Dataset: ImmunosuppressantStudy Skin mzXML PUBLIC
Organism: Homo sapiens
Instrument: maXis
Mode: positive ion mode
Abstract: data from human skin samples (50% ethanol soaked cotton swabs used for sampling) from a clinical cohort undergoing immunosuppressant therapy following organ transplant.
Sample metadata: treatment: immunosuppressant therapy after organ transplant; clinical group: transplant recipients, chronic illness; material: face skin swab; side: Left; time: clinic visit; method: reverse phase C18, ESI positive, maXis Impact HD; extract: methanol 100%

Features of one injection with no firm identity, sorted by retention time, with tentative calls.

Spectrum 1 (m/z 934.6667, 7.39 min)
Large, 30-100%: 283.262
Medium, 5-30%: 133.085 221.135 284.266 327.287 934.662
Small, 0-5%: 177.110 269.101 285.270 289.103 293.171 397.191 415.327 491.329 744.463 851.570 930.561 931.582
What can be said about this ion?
Tentatively CCCCCCCCCCCCCCCC(=O)OCCOCCOCCOCCOCCOCCOCCOCCOCCOCCOCCOCCOCCOCCOCCO or a related isomer (C46H92O17, [M+NH4]+). A better scan would help confirm this.
Candidates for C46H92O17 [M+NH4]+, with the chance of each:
- CCCCCCCCCCCCCCCC(=O)OCCOCCOCCOCCOCCOCCOCCOCCOCCOCCOCCOCCOCCOCCOCCO 0.66
- other 0.34

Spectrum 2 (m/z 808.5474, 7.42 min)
Large, 30-100%: 808.547 [C45H79NO9P+ precursor]
Medium, 5-30%: 283.262 284.265
Small, 0-5%: 89.061 133.085 184.074 [C5H15NO4P+] 285.269 311.293 312.296
Which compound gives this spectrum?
Ion formula probably C45H79NO9P+.

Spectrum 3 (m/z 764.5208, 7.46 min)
Large, 30-100%: 283.262 311.293 764.518 [C43H75NO8P+ precursor]
Medium, 5-30%: 133.085 135.079 175.097 [C8H15O4+] 177.111 177.164 [C13H21+] 189.107 243.120 284.266 312.296 421.239 [C23H36NO4P+•] 575.391 611.288 627.096 761.461 761.506
What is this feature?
Ion formula probably C43H75NO8P+.

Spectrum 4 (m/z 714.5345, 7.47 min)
Large, 30-100%: 283.263 311.294
Medium, 5-30%: 89.060 [C4H9O2+] 133.087 177.111 284.266 312.297
Small, 0-5%: 95.084 102.066 177.162 227.127 228.128 239.149 283.174 [C12H27O7+] 285.264 339.323 455.376 485.309
Which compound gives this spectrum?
Tentatively CCCCCCCCCCCCCCCC(=O)OCCOCCOCCOCCOCCOCCOCCOCCOCCOCCO or a related isomer (C36H72O12, [M+NH4]+). A better scan would help confirm this.
Candidates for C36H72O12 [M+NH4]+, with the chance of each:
- CCCCCCCCCCCCCCCC(=O)OCCOCCOCCOCCOCCOCCOCCOCCOCCOCCO 0.68
- other 0.32

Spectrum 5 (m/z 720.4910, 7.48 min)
Large, 30-100%: 311.294 720.494 [C37H70NO12+ precursor]
Medium, 5-30%: 89.061 [C4H9O2+] 133.086 135.100 184.072 189.112 [C9H17O4+] 221.138 [C10H21O5+] 267.180 [C12H27O6+] 283.261 309.167 312.296 339.319 415.224 421.234 662.402 717.458 718.486
Which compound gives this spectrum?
Ion formula probably C37H70NO12+. The call may need more than this one scan.
Candidates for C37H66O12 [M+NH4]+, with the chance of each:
- CCCCCCCCCc1ccc(OCCOCCOCCOCCOCCOCCOCCOCCOCCOCCOC(C)=O)cc1 0.21
- other 0.79

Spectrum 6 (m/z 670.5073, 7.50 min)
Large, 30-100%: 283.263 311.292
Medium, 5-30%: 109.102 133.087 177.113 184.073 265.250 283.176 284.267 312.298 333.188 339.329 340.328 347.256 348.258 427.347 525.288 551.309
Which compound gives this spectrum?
Composition C34H72NO11+; not identified further. A better scan would help confirm this.

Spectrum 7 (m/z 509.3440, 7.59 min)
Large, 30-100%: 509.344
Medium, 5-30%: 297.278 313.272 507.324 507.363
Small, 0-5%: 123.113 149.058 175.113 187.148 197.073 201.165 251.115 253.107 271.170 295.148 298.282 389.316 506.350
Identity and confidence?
Ion formula probably C29H49O7+. A better scan would help confirm this.

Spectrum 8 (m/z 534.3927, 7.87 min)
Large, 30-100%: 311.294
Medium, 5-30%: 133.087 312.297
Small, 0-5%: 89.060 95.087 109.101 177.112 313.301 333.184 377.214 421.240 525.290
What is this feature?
Candidate ion formulas, none certain: C28H57NO6P+, score 0.55. The first would be C28H56NO6P as [M+H]+.
